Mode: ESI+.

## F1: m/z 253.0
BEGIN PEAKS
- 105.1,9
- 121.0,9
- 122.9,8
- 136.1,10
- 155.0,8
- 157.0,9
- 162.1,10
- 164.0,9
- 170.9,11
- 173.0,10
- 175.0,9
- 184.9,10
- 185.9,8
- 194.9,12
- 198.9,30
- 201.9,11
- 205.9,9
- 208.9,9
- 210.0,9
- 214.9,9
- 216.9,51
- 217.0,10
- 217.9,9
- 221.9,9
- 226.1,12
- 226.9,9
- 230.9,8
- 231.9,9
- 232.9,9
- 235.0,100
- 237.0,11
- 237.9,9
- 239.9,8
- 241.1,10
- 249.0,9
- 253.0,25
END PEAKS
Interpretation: Reads as inorganic or metal-containing ion. RT = 16.4 min

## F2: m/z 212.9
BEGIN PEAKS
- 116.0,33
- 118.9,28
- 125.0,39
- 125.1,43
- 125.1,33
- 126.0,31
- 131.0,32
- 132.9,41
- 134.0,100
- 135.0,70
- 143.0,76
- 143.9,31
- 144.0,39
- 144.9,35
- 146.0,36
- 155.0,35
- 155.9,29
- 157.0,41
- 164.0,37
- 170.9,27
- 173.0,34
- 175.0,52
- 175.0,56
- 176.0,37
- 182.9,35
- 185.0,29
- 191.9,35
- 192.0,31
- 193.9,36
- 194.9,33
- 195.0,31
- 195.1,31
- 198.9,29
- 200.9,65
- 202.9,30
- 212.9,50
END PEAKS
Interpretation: Reads as inorganic or metal-containing ion. RT = 16.4 min

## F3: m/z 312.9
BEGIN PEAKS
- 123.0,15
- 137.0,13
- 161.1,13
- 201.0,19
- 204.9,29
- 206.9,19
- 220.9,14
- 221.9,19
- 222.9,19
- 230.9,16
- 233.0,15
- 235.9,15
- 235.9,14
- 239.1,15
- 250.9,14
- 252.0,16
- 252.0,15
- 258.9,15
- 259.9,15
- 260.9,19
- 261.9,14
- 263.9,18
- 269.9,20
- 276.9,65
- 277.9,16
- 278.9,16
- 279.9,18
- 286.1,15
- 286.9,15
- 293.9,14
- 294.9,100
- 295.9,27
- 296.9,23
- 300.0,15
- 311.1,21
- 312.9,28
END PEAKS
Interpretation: Reads as inorganic or metal-containing ion. RT = 16.5 min

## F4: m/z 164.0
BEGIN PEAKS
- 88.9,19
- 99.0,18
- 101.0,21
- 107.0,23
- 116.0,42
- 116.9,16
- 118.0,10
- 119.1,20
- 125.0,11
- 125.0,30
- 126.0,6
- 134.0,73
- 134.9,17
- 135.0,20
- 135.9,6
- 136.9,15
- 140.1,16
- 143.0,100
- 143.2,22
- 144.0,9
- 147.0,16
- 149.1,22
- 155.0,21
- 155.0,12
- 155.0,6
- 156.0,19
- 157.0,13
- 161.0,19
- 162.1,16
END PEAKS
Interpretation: Reads as inorganic or metal-containing ion. RT = 16.6 min

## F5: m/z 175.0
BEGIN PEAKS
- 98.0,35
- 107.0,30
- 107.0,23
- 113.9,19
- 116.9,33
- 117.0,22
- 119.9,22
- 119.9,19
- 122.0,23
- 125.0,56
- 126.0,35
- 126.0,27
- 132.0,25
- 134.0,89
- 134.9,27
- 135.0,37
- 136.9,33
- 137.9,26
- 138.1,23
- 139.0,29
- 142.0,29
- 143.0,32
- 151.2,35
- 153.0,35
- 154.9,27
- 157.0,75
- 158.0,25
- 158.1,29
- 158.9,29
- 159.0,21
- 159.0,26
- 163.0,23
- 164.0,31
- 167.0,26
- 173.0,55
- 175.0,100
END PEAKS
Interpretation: Reads as inorganic or metal-containing ion. RT = 16.6 min

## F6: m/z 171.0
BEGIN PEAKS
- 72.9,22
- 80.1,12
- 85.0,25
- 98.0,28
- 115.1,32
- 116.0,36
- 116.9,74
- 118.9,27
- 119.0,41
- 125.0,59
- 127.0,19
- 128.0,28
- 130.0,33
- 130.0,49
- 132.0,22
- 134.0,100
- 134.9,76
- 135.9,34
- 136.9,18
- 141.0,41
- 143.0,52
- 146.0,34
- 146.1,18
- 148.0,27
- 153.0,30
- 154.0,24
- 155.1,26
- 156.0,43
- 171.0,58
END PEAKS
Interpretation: Reads as inorganic or metal-containing ion. RT = 16.7 min

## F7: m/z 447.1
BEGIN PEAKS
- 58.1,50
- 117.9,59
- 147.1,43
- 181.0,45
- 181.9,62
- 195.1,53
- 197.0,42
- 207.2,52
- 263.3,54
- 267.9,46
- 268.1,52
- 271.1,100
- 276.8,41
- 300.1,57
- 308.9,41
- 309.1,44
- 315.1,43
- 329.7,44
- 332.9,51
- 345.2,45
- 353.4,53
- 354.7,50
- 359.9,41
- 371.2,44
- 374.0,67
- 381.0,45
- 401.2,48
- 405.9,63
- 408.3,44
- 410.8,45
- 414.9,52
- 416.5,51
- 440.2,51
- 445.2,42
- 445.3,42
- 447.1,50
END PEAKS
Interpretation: Best ion formula, uncertain: C21H19O11+. A better scan would help confirm this. RT = 16.7 min

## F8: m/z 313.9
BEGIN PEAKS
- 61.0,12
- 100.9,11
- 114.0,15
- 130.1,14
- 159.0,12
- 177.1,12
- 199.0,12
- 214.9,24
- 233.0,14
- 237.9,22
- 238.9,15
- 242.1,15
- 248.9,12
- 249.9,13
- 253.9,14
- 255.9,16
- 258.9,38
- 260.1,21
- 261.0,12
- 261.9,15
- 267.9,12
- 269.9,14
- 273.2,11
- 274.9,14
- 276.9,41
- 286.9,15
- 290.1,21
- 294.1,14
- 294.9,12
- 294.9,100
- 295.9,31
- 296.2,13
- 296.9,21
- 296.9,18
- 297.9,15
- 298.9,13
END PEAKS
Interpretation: Reads as inorganic or metal-containing ion. RT = 16.7 min

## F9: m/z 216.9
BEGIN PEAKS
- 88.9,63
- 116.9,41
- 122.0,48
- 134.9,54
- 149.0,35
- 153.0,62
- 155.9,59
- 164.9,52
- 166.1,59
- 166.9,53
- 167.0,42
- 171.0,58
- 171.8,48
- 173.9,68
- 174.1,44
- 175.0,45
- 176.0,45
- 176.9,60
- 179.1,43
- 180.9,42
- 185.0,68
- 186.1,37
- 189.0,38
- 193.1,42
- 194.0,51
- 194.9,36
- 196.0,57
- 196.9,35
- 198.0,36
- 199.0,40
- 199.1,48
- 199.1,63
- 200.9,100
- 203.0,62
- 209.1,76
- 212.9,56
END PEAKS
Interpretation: Reads as inorganic or metal-containing ion. RT = 16.9 min

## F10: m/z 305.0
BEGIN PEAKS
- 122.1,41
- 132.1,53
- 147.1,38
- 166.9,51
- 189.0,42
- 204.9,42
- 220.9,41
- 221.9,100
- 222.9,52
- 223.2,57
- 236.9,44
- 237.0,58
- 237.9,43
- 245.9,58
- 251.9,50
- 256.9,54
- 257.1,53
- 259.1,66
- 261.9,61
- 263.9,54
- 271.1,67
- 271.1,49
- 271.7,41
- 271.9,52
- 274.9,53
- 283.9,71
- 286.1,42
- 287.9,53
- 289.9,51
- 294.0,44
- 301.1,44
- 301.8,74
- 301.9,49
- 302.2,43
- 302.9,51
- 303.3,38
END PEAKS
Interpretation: Reads as inorganic or metal-containing ion. RT = 17.1 min

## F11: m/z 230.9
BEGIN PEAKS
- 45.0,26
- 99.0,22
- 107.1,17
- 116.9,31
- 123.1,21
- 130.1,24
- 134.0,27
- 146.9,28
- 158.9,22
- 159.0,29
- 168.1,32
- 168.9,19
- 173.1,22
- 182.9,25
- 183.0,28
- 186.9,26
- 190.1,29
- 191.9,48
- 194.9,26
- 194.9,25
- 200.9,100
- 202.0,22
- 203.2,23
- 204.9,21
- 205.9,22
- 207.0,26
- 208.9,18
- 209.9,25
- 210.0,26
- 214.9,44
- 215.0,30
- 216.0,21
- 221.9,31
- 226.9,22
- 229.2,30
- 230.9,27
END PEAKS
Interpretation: Reads as inorganic or metal-containing ion. RT = 17.1 min

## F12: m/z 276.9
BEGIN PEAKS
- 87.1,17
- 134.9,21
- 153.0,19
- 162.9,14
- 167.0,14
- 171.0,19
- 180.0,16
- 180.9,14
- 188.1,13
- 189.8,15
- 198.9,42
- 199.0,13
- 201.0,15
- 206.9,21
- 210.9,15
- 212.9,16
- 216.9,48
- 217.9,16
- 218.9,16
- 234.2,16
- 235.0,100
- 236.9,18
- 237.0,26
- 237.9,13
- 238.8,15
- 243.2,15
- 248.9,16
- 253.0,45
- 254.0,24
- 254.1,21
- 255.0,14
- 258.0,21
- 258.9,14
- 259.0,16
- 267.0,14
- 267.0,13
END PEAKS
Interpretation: Reads as inorganic or metal-containing ion. RT = 17.2 min

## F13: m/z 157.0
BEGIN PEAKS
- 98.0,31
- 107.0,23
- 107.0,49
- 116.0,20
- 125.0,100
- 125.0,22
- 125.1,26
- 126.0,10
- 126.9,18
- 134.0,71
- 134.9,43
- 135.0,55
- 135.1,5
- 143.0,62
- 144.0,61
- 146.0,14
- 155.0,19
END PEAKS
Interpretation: Reads as inorganic or metal-containing ion. RT = 17.2 min

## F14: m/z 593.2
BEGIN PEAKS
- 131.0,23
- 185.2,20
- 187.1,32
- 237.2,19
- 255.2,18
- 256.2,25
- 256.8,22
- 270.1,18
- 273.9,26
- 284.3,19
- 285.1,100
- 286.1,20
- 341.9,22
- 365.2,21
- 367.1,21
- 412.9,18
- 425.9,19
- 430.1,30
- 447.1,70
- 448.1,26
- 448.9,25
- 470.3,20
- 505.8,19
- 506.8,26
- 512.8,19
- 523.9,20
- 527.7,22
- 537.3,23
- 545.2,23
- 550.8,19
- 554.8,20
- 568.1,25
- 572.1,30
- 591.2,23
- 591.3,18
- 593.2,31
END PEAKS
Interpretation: Best ion formula, uncertain: C28H33O14+. RT = 17.3 min

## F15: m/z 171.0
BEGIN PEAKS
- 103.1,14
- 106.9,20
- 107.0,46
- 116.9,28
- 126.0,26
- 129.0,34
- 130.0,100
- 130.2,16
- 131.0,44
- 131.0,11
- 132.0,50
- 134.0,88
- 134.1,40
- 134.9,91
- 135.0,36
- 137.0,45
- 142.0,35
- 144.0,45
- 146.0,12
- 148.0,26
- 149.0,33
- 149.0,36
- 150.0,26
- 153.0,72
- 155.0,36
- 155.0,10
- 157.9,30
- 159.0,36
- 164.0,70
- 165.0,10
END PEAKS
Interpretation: Reads as inorganic or metal-containing ion. RT = 17.5 min

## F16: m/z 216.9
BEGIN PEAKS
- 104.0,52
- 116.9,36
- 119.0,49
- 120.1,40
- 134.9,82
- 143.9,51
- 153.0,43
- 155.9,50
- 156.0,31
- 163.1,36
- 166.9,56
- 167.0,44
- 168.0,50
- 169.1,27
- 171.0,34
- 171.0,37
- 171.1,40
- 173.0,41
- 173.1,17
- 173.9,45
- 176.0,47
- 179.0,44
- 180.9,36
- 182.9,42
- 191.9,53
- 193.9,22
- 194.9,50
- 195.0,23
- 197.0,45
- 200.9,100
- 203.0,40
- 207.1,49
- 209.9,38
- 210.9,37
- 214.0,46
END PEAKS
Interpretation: Reads as inorganic or metal-containing ion. RT = 17.5 min

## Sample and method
MS platform: maXis
Material: plant feed
Run type: medium control
Dose: 2 mg per 100 uL
Study: Autism MIA mouse model 20140808
